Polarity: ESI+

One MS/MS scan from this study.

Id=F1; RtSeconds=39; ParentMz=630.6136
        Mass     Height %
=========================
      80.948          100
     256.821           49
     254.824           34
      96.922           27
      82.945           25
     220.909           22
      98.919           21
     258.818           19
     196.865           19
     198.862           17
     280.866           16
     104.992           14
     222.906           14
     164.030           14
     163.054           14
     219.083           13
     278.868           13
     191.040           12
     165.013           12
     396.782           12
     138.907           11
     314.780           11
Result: Likely inorganic or metal-containing ion. Confidence 0.65.
